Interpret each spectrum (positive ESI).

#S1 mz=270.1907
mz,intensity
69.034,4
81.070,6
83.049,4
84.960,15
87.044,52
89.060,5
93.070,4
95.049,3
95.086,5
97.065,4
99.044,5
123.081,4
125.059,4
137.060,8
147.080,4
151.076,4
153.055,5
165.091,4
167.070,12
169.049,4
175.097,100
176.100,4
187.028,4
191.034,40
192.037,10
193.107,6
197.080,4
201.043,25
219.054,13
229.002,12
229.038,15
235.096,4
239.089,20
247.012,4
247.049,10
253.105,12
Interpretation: Ion formula probably C11H28NO6+. Eluted at 48 s.

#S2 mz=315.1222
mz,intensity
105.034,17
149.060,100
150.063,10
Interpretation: [M+H]+ of C18H18O5, probably Diethylene glycol dibenzoate, O=C(OCCOCCOC(=O)c1ccccc1)c1ccccc1. Eluted at 49 s.
Ranked candidates for C18H18O5 [M+H]+: 84% Diethylene glycol dibenzoate, O=C(OCCOCCOC(=O)c1ccccc1)c1ccccc1; 16% other
Peak formulas, by exact mass: 149.060 C9H9O2+ (piece *CCOC(=O)c1ccccc1); 105.034 C7H5O+ benzoyl

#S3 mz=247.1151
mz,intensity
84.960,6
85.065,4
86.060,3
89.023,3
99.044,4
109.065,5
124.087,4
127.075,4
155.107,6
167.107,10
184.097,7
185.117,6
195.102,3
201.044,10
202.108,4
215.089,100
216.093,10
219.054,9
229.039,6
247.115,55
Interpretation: Ion formula probably C9H20NaO6+. This scan alone may not settle the call. Eluted at 46 s.
Peak formulas, by exact mass: 247.115 precursor; 215.089 C8H16NaO5+; 155.107 C9H15O2+; 109.065 C7H9O+; 99.044 C5H7O2+; 85.065 C5H9O+

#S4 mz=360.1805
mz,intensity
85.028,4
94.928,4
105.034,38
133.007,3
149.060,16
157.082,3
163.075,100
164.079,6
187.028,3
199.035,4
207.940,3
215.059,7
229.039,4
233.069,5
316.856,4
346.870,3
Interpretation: Composition C20H26NO5+; not identified further. This scan alone may not settle the call. Eluted at 47 s.
Peak formulas, by exact mass: 163.075 C10H11O2+; 149.060 C9H9O2+; 105.034 C7H5O+

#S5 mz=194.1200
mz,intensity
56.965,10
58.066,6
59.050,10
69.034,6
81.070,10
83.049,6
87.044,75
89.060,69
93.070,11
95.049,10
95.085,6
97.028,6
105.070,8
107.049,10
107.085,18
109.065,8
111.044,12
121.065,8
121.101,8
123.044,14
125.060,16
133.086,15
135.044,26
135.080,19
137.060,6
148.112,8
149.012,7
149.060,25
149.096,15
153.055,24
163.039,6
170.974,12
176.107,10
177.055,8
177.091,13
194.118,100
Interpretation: Ion C11H16NO2+, likely [M+H]+ of C11H15NO2; structure open. Eluted at 46 s.
Peak formulas, by exact mass: 194.118 precursor; 177.091 C11H13O2+; 176.107 C11H14NO+; 149.096 C10H13O+; 149.060 C9H9O2+; 148.112 C10H14N+; 137.060 C8H9O2+; 135.080 C9H11O+; 135.044 C8H7O2+; 125.060 C7H9O2+; 123.044 C7H7O2+; 121.065 C8H9O+; 111.044 C6H7O2+; 109.065 C7H9O+; 107.085 C8H11+; 107.049 C7H7O+; 105.070 C8H9+; 97.028 C5H5O2+; 95.085 C7H11+; 95.049 C6H7O+; 93.070 C7H9+; 87.044 C4H7O2+; 83.049 C5H7O+; 81.070 C6H9+; 69.034 C4H5O+; 59.050 C3H7O+; 58.066 C3H8N+

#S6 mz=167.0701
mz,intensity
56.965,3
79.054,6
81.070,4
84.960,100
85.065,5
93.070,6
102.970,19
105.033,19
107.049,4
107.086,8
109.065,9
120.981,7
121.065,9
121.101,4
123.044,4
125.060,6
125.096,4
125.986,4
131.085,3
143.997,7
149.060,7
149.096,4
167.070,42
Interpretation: Composition C9H11O3+; not identified further. May be an in-source fragment. Much of the strong signal is not assigned to this ion. Eluted at 47 s.

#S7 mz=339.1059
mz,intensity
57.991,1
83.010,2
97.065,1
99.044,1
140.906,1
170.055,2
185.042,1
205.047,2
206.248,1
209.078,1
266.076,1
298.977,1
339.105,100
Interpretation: Ion formula probably C14H20NaO8+. This scan alone may not settle the call. Eluted at 47 s.
Peak formulas, by exact mass: 339.105 precursor; 266.076 C11H15NaO6+•; 209.078 C9H14NaO4+; 205.047 C9H10NaO4+; 185.042 C6H10NaO5+; 99.044 C5H7O2+; 97.065 C6H9O+; 83.010 C2H4NaO2+

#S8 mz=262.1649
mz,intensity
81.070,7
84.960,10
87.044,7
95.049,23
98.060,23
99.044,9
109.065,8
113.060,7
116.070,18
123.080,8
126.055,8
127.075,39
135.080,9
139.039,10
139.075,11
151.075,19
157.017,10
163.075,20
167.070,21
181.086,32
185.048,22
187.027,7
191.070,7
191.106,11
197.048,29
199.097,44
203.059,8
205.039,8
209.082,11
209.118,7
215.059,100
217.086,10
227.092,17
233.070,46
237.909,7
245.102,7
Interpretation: Ion C12H24NO5+, likely [M+H]+ of C12H23NO5; structure open. Likely class: Carboxylic acids and derivatives. This scan alone may not settle the call. Eluted at 48 s.
Peak formulas, by exact mass: 209.118 C12H17O3+; 199.097 C10H15O4+; 191.106 C12H15O2+; 181.086 C10H13O3+; 167.070 C9H11O3+; 163.075 C10H11O2+; 151.075 C9H11O2+; 139.075 C8H11O2+; 139.039 C7H7O3+; 135.080 C9H11O+; 127.075 C7H11O2+; 126.055 C6H8NO2+; 116.070 C5H10NO2+; 113.060 C6H9O2+; 109.065 C7H9O+; 99.044 C5H7O2+; 98.060 C5H8NO+; 95.049 C6H7O+; 87.044 C4H7O2+; 81.070 C6H9+

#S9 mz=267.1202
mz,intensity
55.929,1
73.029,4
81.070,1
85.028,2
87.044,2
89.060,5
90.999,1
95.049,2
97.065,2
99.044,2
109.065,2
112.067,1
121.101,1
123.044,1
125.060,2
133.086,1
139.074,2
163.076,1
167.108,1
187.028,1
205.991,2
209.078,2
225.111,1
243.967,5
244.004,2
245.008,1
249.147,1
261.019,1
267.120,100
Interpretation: Ion C12H20NaO5+, likely [M+Na]+ of C12H20O5; structure open. This scan alone may not settle the call. Eluted at 49 s.
Peak formulas, by exact mass: 267.120 precursor; 225.111 C10H18NaO4+; 209.078 C9H14NaO4+; 163.076 C10H11O2+; 139.074 C8H11O2+; 133.086 C6H13O3+; 125.060 C7H9O2+; 123.044 C7H7O2+; 109.065 C7H9O+; 99.044 C5H7O2+; 97.065 C6H9O+; 95.049 C6H7O+; 89.060 C4H9O2+; 87.044 C4H7O2+; 85.028 C4H5O2+; 81.070 C6H9+; 73.029 C3H5O2+

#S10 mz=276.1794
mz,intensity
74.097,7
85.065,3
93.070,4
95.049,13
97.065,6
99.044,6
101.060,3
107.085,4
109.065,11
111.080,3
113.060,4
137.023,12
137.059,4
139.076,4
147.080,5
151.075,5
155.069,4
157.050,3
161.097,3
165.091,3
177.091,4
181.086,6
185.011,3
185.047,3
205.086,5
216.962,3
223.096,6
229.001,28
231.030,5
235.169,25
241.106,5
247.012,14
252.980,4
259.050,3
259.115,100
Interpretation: Ion formula probably C13H26NO5+. Another ion of the same compound would help confirm this. Much of the strong signal is not assigned to this ion. Eluted at 49 s.

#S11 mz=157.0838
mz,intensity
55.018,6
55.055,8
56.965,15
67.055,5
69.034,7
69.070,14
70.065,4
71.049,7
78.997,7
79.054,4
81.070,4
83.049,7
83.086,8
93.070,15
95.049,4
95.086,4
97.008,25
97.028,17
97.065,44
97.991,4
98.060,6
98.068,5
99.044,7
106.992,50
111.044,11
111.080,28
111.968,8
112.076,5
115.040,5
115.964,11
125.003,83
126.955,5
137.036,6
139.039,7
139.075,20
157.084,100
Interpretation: Ion formula probably C6H14NaO3+. This scan alone may not settle the call. Much of the strong signal is not assigned to this ion. Eluted at 47 s.

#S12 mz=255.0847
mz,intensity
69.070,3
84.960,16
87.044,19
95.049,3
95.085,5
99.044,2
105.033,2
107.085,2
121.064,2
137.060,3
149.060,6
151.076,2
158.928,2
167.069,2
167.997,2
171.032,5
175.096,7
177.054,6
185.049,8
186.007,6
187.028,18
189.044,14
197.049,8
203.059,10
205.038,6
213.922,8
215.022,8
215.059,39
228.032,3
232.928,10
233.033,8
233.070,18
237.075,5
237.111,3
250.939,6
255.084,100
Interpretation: Ion formula probably C10H16NaO6+. This scan alone may not settle the call. Eluted at 46 s.

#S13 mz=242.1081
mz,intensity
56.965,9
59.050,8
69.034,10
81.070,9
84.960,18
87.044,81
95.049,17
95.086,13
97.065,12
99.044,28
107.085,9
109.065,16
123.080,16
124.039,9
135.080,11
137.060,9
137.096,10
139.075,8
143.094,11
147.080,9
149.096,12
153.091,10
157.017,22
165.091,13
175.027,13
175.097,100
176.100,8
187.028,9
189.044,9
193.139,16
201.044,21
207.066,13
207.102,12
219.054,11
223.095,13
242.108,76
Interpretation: By mass alone: 59.050 C3H7O+. No formula scored well. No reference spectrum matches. Eluted at 47 s.

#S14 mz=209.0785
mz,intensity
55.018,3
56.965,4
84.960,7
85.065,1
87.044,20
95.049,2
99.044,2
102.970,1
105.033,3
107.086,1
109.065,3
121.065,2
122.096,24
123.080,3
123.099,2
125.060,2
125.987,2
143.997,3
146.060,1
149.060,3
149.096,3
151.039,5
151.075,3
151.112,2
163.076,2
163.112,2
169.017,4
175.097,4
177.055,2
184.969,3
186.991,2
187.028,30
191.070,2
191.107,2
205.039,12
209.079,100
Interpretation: Composition C9H14NaO4+; not identified further. Another ion of the same compound would help confirm this. Eluted at 49 s.

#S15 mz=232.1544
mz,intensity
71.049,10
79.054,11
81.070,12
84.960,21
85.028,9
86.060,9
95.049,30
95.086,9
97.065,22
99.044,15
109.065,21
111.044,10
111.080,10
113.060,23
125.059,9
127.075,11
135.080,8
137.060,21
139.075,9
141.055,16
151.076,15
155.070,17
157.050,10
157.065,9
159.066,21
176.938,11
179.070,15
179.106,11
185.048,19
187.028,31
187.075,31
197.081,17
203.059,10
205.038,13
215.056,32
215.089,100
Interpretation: Ion C11H22NO4+, likely [M+NH4]+ of C11H18O4; structure open. Much of the strong signal is not assigned to this ion. Eluted at 48 s.

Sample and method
Sample origin: Homo sapiens
Acquired on: Q Exactive
Method: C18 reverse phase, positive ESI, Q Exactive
Material: arm skin swab
Time: day 1
Extract: ethanol-water (9:1)
MassIVE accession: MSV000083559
